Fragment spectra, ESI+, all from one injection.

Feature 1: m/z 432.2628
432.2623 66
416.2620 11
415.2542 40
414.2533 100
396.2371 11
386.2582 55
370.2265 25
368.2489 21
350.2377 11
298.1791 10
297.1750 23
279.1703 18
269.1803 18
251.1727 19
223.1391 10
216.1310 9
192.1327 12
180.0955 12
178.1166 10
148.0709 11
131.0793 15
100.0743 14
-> Precursor loses H2O to 414.2533, CH2O2 to 386.2582, CH2O2 + H2O to 368.2489. Elutes at 5.2 min.

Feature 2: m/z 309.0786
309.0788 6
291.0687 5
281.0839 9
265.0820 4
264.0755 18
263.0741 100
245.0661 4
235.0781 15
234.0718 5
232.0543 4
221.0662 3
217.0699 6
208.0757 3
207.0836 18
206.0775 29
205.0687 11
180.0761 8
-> Precursor loses CH2O2 to 263.0741, C2H2O3 to 235.0781. Elutes at 5.2 min.

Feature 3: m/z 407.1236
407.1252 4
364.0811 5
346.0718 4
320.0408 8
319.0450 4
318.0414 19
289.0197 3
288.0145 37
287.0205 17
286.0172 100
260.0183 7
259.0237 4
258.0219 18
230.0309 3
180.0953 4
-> Tentative composition C14H23N4O8S+. Much of the strong signal is not assigned to this ion. Elutes at 5.4 min.

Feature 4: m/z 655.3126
511.2082 14 C32H31O6+
498.2034 15
496.1853 19
470.2484 17 C34H32NO+
347.1521 20
329.0724 14
319.1519 15
315.1633 13 C13H23N4O5+
313.1498 14 C13H21N4O5+
303.1532 16 C13H23N2O6+
293.1775 16
277.0944 15
260.1493 15 C12H22NO5+
242.0938 14
222.1031 18 C14H12N3+
181.1004 20
180.0964 100 C5H14N3O4+
168.0967 26 C4H14N3O4+
156.0711 21
136.0736 13
120.0756 23 C3H10N3O2+
114.0651 17 C4H8N3O+
-> Tentative composition C37H43N4O7+. Elutes at 5.5 min.

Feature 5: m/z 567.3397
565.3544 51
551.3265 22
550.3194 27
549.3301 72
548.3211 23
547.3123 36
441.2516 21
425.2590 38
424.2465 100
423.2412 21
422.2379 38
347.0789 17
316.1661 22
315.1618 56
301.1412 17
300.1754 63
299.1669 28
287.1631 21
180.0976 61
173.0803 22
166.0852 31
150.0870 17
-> Precursor loses H2O to 549.3301. Ranked ion formulas (unconfirmed): C33H47N2O6+ (score 0.15, explains 89%). Elutes at 5.9 min.

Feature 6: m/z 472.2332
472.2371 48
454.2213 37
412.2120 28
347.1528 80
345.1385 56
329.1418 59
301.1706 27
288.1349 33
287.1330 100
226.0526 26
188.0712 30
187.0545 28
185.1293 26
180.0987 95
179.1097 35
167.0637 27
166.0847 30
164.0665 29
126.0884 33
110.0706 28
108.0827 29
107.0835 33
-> Precursor loses H2O to 454.2213, C2H4O2 to 412.2120. Elutes at 6.0 min.

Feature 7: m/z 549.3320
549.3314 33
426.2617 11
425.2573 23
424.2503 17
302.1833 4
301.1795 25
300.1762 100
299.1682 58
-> Ranked ion formulas (unconfirmed): C33H45N2O5+ (score 0.11, explains 90%). Elutes at 6.0 min.

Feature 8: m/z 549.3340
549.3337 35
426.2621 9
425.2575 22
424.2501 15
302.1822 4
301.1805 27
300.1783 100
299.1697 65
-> Tentative composition C32H43N4O4+. What was isolated is the M+2 isotope of that ion. Elutes at 6.0 min.

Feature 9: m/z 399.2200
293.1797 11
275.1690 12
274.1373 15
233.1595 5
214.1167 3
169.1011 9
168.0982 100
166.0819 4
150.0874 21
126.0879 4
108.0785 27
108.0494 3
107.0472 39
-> Tentative composition C21H35O5S+. This ion alone may not settle the call. Elutes at 6.1 min.

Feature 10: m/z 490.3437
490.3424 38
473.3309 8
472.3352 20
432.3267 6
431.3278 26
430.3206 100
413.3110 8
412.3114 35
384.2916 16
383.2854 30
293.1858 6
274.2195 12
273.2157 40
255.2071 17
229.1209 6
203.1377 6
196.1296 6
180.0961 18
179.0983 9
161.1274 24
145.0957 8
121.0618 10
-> Precursor loses H2O to 472.3352, C2H4O2 to 430.3206. By mass alone: 145.0957 C6H13N2O2+. Elutes at 6.1 min.

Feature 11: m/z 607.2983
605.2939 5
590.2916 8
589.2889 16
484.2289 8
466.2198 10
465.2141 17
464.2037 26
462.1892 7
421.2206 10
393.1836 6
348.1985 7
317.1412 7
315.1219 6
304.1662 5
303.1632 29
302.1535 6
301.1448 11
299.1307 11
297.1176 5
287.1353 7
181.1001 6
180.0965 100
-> Precursor loses H2O to 589.2889. Ranked ion formulas (unconfirmed): C29H43N4O10+ (score 0.09, explains 100%). Elutes at 6.2 min.

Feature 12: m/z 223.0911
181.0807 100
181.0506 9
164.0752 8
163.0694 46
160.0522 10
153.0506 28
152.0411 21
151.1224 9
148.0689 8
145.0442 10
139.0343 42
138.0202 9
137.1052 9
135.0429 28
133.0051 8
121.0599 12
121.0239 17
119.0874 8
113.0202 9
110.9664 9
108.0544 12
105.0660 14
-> Precursor loses C2H2O to 181.0807, C2H4O2 to 163.0694, C6H6 to 145.0442. By mass alone: 151.1224 C9H15N2+. Ranked ion formulas (unconfirmed): C9H20O2PS+ (score 0.13, explains 48%). Elutes at 6.3 min.

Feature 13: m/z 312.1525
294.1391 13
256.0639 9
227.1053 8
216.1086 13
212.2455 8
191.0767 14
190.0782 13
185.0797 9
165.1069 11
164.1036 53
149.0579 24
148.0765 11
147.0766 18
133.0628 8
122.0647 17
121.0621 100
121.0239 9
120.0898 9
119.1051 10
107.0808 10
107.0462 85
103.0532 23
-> By mass alone: 119.1051 C6H15O2+. Ranked ion formulas (unconfirmed): C14H22N3O5+ (score 0.09, explains 80%). Elutes at 6.3 min.

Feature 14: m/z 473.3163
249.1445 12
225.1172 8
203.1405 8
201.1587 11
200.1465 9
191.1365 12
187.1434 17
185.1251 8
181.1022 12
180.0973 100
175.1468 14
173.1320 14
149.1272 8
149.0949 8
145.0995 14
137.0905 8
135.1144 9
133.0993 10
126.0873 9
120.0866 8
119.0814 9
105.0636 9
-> By mass alone: 173.1320 C13H17+, 149.1272 C6H17N2O2+. Elutes at 6.5 min.

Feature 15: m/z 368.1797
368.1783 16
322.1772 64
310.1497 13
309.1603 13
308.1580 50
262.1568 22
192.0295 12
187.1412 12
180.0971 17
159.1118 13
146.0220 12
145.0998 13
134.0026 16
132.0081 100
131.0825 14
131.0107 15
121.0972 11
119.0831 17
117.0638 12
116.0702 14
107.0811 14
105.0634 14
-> Precursor loses C2H4O2 to 308.1580. By mass alone: 116.0702 C5H10NO2+. Ranked ion formulas (unconfirmed): C17H26N3O6+ (score 0.15, explains 75%). Elutes at 6.6 min.

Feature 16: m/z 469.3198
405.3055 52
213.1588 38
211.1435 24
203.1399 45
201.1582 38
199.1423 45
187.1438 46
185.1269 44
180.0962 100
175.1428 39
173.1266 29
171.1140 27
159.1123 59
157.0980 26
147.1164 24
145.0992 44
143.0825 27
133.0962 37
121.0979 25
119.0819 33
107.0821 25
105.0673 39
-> Precursor loses CH2O2 + H2O to 405.3055. By mass alone: 147.1164 C11H15+, 133.0962 C5H13N2O2+. Elutes at 6.6 min.

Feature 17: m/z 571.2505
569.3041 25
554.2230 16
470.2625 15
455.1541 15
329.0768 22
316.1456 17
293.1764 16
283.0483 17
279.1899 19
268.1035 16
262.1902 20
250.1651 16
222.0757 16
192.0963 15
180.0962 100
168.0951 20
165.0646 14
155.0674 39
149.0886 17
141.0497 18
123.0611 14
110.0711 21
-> Precursor loses NH3 to 554.2230. Elutes at 6.7 min.

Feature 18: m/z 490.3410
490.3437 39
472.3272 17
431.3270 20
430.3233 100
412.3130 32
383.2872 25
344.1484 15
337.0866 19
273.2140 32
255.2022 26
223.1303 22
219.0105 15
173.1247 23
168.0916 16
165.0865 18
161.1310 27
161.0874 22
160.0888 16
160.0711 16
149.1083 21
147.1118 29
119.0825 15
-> Precursor loses H2O to 472.3272. By mass alone: 147.1118 C6H15N2O2+. Elutes at 6.8 min.

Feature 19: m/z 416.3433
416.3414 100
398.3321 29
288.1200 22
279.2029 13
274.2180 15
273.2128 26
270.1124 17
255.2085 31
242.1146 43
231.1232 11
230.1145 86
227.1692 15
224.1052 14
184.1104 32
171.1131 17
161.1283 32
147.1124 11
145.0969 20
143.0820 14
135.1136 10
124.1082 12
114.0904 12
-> Precursor loses H2O to 398.3321. Elutes at 6.8 min.

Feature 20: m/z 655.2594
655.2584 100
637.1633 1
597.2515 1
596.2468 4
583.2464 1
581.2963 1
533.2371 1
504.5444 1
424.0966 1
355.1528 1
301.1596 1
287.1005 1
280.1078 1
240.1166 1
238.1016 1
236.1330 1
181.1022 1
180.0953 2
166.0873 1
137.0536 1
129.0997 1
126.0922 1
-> By mass alone: 126.0922 C7H12NO+. Elutes at 6.9 min.

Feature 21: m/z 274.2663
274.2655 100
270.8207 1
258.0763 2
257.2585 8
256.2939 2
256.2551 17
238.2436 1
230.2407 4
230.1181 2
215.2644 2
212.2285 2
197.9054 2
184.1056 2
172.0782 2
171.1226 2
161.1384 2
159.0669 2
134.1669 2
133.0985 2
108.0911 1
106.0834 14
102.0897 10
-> Precursor loses H2O to 256.2551. Elutes at 7.0 min.

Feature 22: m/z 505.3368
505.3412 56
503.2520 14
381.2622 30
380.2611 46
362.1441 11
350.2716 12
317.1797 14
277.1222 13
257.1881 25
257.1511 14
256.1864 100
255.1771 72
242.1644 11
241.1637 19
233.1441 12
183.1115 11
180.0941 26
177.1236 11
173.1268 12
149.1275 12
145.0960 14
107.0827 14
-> By mass alone: 149.1275 C6H17N2O2+, 145.0960 C6H13N2O2+. Elutes at 7.0 min.

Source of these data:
Organisms in the study include: Homo sapiens, Rattus norvegicus
Mass spectrometer: maXis
Preparation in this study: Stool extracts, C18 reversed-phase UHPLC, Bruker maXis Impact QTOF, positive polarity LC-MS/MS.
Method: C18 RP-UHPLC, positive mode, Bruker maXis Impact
Material: stool
Dataset: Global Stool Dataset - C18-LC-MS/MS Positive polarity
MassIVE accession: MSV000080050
